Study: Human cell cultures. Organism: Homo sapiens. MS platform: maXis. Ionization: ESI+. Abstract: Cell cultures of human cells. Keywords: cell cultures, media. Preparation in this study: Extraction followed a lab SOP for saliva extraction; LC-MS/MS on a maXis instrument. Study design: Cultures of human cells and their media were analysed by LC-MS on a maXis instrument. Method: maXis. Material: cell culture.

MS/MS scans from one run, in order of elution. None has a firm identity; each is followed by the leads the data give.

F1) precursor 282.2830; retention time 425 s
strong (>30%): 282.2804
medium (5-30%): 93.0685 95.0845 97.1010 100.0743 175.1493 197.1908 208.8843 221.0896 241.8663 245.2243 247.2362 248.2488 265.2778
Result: A weak lead: FA 18:1 amide, C18H35NO, [M+H]+. This scan alone may not settle the call.
Peak assignments: 93.0685 C7H9+ | 95.0845 C7H11+ | 97.1010 C7H13+ | 100.0743 C5H10NO+ | 197.1908 C13H25O+ (C5H11N lost) | 282.2804 C18H36NO+ (precursor)

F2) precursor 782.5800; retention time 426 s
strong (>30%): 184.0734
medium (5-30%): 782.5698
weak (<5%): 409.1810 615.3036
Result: A weak lead: PC 36:4, C44H80NO8P, [M+H]+.
Peak assignments: 184.0734 C5H15NO4P+ | 782.5698 C44H81NO8P+ (precursor)

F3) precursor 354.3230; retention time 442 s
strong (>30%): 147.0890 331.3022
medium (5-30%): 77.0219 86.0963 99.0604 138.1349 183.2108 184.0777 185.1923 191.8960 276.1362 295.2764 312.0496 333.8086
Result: Unknown.

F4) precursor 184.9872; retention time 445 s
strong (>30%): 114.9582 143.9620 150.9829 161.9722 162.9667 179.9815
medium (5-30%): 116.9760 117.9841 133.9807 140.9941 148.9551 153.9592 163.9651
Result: Reads as inorganic or metal-containing ion. This scan alone may not settle the call.

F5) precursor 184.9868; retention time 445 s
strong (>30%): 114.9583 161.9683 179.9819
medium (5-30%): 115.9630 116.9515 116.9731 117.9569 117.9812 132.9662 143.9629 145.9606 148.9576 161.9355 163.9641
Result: Reads as inorganic or metal-containing ion. This scan alone may not settle the call.

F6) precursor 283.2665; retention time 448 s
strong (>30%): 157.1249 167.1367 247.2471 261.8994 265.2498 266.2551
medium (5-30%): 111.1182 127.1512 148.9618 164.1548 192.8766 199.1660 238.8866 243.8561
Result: Unassigned.

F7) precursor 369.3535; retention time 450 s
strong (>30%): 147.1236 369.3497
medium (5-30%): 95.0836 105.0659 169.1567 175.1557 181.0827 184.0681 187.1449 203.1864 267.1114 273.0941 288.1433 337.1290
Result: Ion formula C27H45+; adduct and structure open. This scan alone may not settle the call. Much of the strong signal is not assigned to this ion.

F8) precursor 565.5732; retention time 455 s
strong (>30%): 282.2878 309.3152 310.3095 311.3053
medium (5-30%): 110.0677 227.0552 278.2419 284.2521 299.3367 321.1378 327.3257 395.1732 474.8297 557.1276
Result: Ion formula C36H73N2O2+; adduct and structure open. This scan alone may not settle the call.

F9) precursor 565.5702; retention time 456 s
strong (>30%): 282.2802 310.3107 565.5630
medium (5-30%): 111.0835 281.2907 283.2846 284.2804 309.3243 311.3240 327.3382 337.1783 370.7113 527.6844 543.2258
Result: Ion formula probably C36H73N2O2+.
Peak assignments: 282.2802 C18H36NO+ | 309.3243 C20H41N2+ | 310.3107 C20H40NO+ | 327.3382 C20H43N2O+ | 565.5630 C36H73N2O2+ (precursor)
Candidates for C36H72N2O2 [M+H]+, with the chance of each: N-[2-(hexadecanoylamino)ethyl]octadecanamide, CCCCCCCCCCCCCCCCCC(=O)NCCNC(=O)CCCCCCCCCCCCCCC (31%) | N-[4-(hexadecanoylamino)butyl]hexadecanamide, CCCCCCCCCCCCCCCC(=O)NCCCCNC(=O)CCCCCCCCCCCCCCC (9%) | none of these (60%)

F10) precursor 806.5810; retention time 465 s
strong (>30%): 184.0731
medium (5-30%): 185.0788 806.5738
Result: Likely the lipid PC 38:6 (C46H80NO8P, [M+H]+).
Peak assignments: 184.0731 C5H15NO4P+ | 806.5738 C46H81NO8P+ (precursor)

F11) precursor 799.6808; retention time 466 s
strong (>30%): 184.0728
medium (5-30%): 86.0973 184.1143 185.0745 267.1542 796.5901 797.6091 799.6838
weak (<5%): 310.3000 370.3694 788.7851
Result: Likely the lipid SM 41:2;O2 (C46H91N2O6P, [M+H]+).
Peak assignments: 86.0973 C5H12N+ | 184.0728 C5H15NO4P+ | 184.1143 C13H14N+ | 370.3694 C23H48NO2+

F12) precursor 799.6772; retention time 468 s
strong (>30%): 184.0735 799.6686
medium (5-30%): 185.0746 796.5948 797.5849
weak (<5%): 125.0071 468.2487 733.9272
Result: Ion formula probably C46H92N2O6P+. Class: Sphingolipids.
Peak assignments: 184.0735 C5H15NO4P+ | 799.6686 C46H92N2O6P+ (precursor)

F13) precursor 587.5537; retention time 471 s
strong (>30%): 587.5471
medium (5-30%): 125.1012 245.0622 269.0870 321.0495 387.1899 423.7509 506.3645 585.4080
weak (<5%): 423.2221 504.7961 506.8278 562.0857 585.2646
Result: Ion formula C36H72N2NaO2+; adduct and structure open. This ion alone may not settle the call.

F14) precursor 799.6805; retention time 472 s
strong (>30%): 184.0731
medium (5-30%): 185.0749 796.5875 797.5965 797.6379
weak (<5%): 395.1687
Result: Likely formula C46H91N2O6P ([M+H]+, ion C46H92N2O6P+).
Peak assignments: 184.0731 C5H15NO4P+

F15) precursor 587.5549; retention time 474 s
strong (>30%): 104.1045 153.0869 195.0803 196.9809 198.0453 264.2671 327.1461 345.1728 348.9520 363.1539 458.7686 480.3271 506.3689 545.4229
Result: Ion formula probably C36H72N2NaO2+. This ion alone may not settle the call.

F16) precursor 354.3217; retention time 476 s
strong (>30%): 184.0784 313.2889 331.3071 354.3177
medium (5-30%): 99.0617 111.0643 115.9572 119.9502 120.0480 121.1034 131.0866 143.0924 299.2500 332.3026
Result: Unassigned.

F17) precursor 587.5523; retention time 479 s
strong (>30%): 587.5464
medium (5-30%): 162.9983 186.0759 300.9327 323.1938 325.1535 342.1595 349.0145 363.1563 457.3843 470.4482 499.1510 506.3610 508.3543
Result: Ion formula C36H72N2NaO2+; adduct and structure open. This ion alone may not settle the call.

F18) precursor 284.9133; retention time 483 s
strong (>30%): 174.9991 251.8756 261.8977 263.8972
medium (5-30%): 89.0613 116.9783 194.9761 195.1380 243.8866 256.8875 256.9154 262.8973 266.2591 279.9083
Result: Precursor loses CO to 256.9154.

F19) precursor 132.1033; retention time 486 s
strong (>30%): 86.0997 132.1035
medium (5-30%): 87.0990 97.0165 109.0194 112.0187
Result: Ion formula C6H14NO2+; adduct and structure open.

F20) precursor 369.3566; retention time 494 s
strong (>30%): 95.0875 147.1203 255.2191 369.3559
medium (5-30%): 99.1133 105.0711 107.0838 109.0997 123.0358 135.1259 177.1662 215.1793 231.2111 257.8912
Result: Ion formula probably C27H45+. This spectrum alone may not be enough to confirm it.

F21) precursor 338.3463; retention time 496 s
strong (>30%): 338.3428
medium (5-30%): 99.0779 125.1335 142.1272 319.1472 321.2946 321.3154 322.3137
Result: A weak lead: FA 22:1 amide, C22H43NO, [M+H]+.

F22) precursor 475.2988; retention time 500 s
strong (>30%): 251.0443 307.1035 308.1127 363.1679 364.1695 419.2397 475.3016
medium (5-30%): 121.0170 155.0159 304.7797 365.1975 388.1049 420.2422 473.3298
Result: Ion formula C28H44O4P+; adduct and structure open. This scan alone may not settle the call. Much of the strong signal is not assigned to this ion.

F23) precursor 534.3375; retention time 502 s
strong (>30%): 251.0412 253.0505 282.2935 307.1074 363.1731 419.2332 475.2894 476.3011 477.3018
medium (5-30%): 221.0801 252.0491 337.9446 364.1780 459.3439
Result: Ion formula probably C30H49NO5P+. This scan alone may not settle the call.
Peak assignments: 307.1074 C16H20O4P+ | 363.1731 C20H28O4P+ | 419.2332 C24H36O4P+

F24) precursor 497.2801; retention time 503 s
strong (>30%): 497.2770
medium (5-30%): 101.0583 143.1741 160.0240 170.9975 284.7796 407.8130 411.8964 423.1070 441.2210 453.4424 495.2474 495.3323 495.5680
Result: Ion formula probably C28H43NaO4P+. This ion alone may not settle the call.

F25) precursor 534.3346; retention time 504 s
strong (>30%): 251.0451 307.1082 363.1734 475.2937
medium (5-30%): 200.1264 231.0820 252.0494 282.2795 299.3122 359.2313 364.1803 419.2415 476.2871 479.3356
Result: Ion formula probably C30H49NO5P+. This scan alone may not settle the call.
Peak assignments: 231.0820 C17H11O+ | 251.0451 C12H12O4P+ | 282.2795 C18H36NO+ | 307.1082 C16H20O4P+ | 363.1734 C20H28O4P+ | 479.3356 C28H48O4P+ (C2HNO lost)

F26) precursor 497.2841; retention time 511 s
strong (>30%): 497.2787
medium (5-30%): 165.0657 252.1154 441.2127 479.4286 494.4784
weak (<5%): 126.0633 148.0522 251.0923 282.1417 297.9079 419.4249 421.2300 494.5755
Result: Ion formula C28H43NaO4P+; adduct and structure open. This ion alone may not settle the call.

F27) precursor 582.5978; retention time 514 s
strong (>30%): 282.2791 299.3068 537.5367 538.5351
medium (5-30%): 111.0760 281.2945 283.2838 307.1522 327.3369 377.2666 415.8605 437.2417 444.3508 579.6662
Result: Likely N-[2-(hexadecanoylamino)ethyl]octadecanamide, CCCCCCCCCCCCCCCCCC(=O)NCCNC(=O)CCCCCCCCCCCCCCC or a close isomer (C36H72N2O2, [M+NH4]+).
Peak assignments: 281.2945 C18H37N2+ | 282.2791 C18H36NO+ | 299.3068 C18H39N2O+ | 327.3369 C20H43N2O+ | 537.5367 C34H69N2O2+ (C2H7N lost) | 538.5351 C33H68N3O2+ (C3H8 lost)
Candidates for C36H72N2O2 [M+NH4]+, with the chance of each: N-[2-(hexadecanoylamino)ethyl]octadecanamide, CCCCCCCCCCCCCCCCCC(=O)NCCNC(=O)CCCCCCCCCCCCCCC (71%) | none of these (29%)

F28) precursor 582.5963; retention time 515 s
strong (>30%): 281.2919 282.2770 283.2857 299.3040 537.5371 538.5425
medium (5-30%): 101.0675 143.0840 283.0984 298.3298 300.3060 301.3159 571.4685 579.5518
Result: Ion formula probably C36H76N3O2+.
Peak assignments: 299.3040 C18H39N2O+ | 537.5371 C34H69N2O2+ (C2H7N lost)

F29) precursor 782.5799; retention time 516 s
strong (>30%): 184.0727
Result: A weak lead: PC 36:4, C44H80NO8P, [M+H]+.
Peak assignments: 184.0727 C5H15NO4P+
